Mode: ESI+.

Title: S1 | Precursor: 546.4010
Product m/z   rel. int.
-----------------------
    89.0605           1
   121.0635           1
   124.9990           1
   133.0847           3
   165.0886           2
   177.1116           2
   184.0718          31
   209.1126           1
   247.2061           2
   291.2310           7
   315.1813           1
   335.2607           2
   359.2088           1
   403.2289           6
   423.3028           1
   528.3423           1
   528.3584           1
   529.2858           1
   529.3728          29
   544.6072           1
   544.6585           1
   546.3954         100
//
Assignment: Mass differences fit NH3 to 529.3728. Observed at 1.4 min.

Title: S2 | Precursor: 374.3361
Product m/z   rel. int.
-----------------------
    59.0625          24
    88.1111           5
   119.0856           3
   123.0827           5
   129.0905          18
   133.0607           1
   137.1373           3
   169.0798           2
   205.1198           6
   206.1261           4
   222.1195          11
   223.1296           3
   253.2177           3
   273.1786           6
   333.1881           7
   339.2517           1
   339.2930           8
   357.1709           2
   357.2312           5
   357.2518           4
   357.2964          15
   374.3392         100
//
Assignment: By mass alone: 119.0856 C9H11+, 88.1111 C5H14N+. Observed at 1.4 min.

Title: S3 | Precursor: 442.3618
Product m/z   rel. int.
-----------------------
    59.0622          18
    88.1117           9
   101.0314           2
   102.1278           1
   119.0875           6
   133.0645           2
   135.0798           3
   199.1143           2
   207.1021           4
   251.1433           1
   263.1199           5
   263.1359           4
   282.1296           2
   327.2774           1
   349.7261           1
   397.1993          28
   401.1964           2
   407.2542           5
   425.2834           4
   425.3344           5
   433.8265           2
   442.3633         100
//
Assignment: Mass differences fit NH3 to 425.3344. By mass alone: 88.1117 C5H14N+. Observed at 1.4 min.

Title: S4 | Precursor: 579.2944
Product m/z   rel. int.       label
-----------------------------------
   301.1401         100 C16H22NaO4+
   562.2847           3
   579.2916          23 C32H44NaO8+ precursor
//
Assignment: Best ion formula, uncertain: C32H44NaO8+. This scan alone may not settle the call. Observed at 1.5 min.

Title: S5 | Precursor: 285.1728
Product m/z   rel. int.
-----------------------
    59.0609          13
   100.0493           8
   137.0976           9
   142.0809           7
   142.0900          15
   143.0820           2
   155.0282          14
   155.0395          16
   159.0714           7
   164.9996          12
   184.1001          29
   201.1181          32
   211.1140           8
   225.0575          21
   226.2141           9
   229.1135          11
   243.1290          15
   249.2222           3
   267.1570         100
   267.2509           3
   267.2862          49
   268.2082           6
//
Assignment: By mass alone: 100.0493 C3H6N3O+, 59.0609 C2H7N2+. Observed at 1.5 min.

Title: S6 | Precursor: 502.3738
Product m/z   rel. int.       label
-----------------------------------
    88.1129           1
    89.0591           2
   121.0642           2    C8H9O+
   133.0840           3
   165.0884           4
   177.1102           2
   209.1180           2
   221.1445           1
   247.2059           4  C17H27O+
   271.1514           1
   291.2311           6
   335.2530           2
   359.2068          15 C18H31O7+
   361.2747           4
   485.1189           1
   485.3455          49 C27H49O7+ (loss of NH3)
   500.7729           1
   502.3726         100 C27H52NO7+ precursor
//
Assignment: Likely formula C27H48O7 ([M+NH4]+, ion C27H52NO7+). Class: Benzene and substituted derivatives. Observed at 1.5 min.
Structure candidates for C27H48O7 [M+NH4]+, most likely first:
- 0.13 CCCCCCC(C)(C)c1ccc(OCCOCCOCCOCCOCCOCCO)cc1
- 0.12 CCCCCCCCCc1ccc(OCCOCCOCCOCCOCCOCCO)cc1
- 0.75 none of these

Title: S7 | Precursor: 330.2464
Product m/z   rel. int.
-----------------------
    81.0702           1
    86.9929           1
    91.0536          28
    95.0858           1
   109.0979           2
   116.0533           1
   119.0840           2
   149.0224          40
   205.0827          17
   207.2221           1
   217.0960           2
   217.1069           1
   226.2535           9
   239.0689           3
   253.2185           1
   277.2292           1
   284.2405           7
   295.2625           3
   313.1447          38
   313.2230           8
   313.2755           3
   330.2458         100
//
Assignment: Likely formula C18H35NO2S ([M+H]+, ion C18H36NO2S+). Observed at 1.5 min.

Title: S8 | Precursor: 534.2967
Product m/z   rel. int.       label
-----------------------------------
    86.0954           1   C5H12N+
   104.1079           3  C5H14NO+
   162.9572           1
   184.0739           1
   249.1128           1
   475.2215          13 C21H41KO7P+ (loss of C3H9N)
   478.2514           1
   534.2961         100 C24H50KNO7P+ precursor
//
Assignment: Likely formula C24H50NO7P ([M+K]+, ion C24H50KNO7P+). Class: Glycerophospholipids. Observed at 1.5 min.

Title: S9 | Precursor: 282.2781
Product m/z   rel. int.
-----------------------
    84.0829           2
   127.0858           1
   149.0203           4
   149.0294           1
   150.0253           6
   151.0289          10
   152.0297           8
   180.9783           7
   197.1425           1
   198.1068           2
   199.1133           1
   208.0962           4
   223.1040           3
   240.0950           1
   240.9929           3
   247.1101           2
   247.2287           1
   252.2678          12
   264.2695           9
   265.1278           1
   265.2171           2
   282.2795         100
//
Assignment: Best ion formula, uncertain: C18H36NO+. Observed at 1.6 min.

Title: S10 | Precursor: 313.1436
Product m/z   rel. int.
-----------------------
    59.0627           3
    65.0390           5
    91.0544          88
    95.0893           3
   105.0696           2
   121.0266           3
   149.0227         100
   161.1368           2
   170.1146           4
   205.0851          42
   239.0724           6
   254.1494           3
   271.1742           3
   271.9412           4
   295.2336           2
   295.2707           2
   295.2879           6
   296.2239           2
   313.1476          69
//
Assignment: Ranked ion formulas (unconfirmed): C19H21O4+, score 0.86. Top candidate: [M+H]+ of C19H20O4. If C19H21O4+: peaks explained: 205.0851 C12H13O3+, 149.0227 C8H5O3+, 91.0544 C7H7+, 65.0390 C5H5+. Observed at 1.6 min.

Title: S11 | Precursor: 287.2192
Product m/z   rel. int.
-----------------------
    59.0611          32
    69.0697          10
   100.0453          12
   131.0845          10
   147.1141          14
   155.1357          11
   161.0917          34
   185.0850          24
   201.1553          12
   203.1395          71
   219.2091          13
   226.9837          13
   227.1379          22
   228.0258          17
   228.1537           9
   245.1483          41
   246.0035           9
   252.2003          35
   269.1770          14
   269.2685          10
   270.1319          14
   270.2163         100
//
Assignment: By mass alone: 69.0697 C5H9+, 59.0611 C2H7N2+. Observed at 1.6 min.

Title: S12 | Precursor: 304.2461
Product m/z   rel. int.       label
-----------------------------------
    69.0713          32
    83.0866           2
    91.0514           2
   111.1158          88    C8H15+
   113.0592          21   C6H9O2+
   141.0946           4
   185.1194           4
   199.1686         100 C12H23O2+
   219.1997           3
   227.1592          10
   231.0850           3
   255.1934           5 C15H27O3+ (loss of CH7NO)
   255.2048           5
   262.9801           5
   269.1800           2
   269.2465           2
   269.2870           3
   287.1304           4
   287.1402           5
   287.1809           2
   287.2219          51 C16H31O4+ (loss of NH3)
   304.2504          53 C16H34NO4+ precursor
//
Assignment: Likely 2,2,4-Trimethyl-1,3-pentadienol diisobutyrate, CC(C)C(=O)OCC(C)(C)C(OC(=O)C(C)C)C(C)C (C16H30O4, [M+NH4]+). Class: Carboxylic acids and derivatives. Observed at 1.6 min.
Structure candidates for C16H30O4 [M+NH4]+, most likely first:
- 0.87 2,2,4-Trimethyl-1,3-pentadienol diisobutyrate, CC(C)C(=O)OCC(C)(C)C(OC(=O)C(C)C)C(C)C
- 0.13 none of these

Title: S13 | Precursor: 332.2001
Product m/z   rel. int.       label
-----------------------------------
    91.0541          16     C7H7+
   115.0537           9     C9H7+
   117.0699          99     C9H9+
   193.0989           3
   195.1177           4   C15H15+
   240.2662           4
   315.1744         100 C23H23O+ (loss of NH3)
//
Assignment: Best ion formula, uncertain: C23H26NO+. Observed at 1.6 min.

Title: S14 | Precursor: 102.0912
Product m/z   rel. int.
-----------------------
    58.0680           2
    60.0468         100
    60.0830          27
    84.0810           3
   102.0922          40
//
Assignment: Best ion formula, uncertain: C5H12NO+. Observed at 1.6 min.

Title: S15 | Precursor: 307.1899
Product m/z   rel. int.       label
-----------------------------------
   121.0274           3
   149.0227         100   C8H5O3+
   177.0535          26  C10H9O3+
   195.0646           9 C10H11O4+
   307.1899          18 C18H27O4+ precursor
//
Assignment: [M+H]+ of C18H26O4; a weak lead is 2-O-(3-methylbutyl) 1-O-pentyl benzene-1,2-dicarboxylate, CCCCCOC(=O)c1ccccc1C(=O)OCCC(C)C or something close to it. Class: Benzene and substituted derivatives. Observed at 1.6 min.

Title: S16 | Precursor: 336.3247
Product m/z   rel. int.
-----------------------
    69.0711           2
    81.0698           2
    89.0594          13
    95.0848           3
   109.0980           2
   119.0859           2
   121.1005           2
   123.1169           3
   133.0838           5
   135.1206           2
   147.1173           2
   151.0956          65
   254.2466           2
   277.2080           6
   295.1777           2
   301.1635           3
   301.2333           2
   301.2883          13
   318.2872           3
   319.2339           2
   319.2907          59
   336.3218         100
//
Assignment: Mass differences fit H2O + NH3 to 301.2883. By mass alone: 89.0594 C4H9O2+. Observed at 1.7 min.

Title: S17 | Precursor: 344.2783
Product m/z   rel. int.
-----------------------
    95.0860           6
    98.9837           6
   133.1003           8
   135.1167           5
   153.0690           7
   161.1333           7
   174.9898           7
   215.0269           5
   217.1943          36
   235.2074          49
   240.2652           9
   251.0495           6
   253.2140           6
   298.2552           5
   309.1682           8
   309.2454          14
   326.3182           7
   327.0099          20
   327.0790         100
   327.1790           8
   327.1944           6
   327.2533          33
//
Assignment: Best ion formula, uncertain: C19H38NO4+. This ion alone may not settle the call. Observed at 1.8 min.

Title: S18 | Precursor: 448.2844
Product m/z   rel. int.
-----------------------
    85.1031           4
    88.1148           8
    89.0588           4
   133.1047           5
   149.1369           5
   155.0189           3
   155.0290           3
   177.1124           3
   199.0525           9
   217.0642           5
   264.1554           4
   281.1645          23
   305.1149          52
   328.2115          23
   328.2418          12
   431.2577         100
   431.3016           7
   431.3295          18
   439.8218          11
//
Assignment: Mass differences fit NH3 to 431.2577. Ranked ion formulas (unconfirmed): C21H42N3O5S+, score 0.56. Top candidate: [M+H]+ of C21H41N3O5S. If C21H42N3O5S+: peaks explained: 431.2577 C21H39N2O5S+, 328.2418 C17H34N3OS+, 328.2115 C17H30NO5+, 305.1149 C12H21N2O5S+, 133.1047 C7H17S+. Observed at 1.8 min.

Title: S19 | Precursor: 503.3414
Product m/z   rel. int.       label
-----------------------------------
   122.0711          14   C6H8N3+
   133.0914           1
   135.0869           1
   225.1885           1
   340.2859           3 C23H36N2+•
   382.2766          16
   423.3871           1
   442.2390           4
   444.2484           1
   444.2723           1
   445.1746           1
   459.2455           1
   460.2489          13
   462.2456           1
   485.2762           1
   486.2734           2
   486.3469           2
   501.7331           2
   503.3368         100 C28H47N4O2S+ precursor
//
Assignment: Likely formula C28H47N4O2S ([M]+, ion C28H47N4O2S+). Class: Diazines. Observed at 1.9 min.
Structure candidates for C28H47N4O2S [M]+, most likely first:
- 0.16 CCCCCCCCCCCCCCCC(=O)OCCc1sc[n+](Cc2cnc(C)nc2N)c1C (in silico)
- 0.05 CCCCCCCCCCCCCCCC(=O)Nc1nc(C)ncc1C[n+]1csc(CCO)c1C (in silico)
- 0.79 none of these

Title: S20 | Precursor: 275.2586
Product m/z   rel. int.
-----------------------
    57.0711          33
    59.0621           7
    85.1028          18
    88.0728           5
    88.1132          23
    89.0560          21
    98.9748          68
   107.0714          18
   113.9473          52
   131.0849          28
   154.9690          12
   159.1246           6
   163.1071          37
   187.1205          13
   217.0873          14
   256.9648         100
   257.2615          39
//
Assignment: Best ion formula, uncertain: C16H35O3+. The call may need more than this one scan. Observed at 1.9 min.

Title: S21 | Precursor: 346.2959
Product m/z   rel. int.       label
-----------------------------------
    83.0842           4
    93.0687           6     C7H9+
    95.0845           4    C7H11+
    97.0987           4
    98.9835          12
   109.1026           4
   121.1017           4    C9H13+
   125.1039           4
   135.1185          12
   137.1296           6
   149.1333           7   C11H17+
   151.1444           3
   174.9891           4
   174.9992           5
   219.2087          29
   237.2223          65  C16H29O+
   255.2299          17 C16H31O2+ (loss of C3H9NO2)
   311.2584          88 C19H35O3+ (loss of H2O + NH3)
   329.0067          19
   329.0962           3
   329.1816          10
   329.2689         100 C19H37O4+ (loss of NH3)
//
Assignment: Likely formula C19H36O4 ([M+NH4]+, ion C19H40NO4+). Observed at 1.9 min.

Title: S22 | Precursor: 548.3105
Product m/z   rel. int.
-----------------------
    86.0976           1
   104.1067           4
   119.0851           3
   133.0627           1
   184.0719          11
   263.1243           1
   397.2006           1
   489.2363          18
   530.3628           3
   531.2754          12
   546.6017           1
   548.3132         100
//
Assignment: Mass differences fit C3H9N to 489.2363. By mass alone: 119.0851 C9H11+, 104.1067 C5H14NO+. Observed at 2.0 min.

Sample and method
Sample origin: Homo sapiens
Material: HuH-7_Lok liver cell line cells
Strain: HuH-7_Lok
Medium: delipidated serum DMEM
Genotype: GCKR knockdown (shRNA)
Treatment: BSA-oleate
Dose: 200 µM oleate for 24 h
Dataset: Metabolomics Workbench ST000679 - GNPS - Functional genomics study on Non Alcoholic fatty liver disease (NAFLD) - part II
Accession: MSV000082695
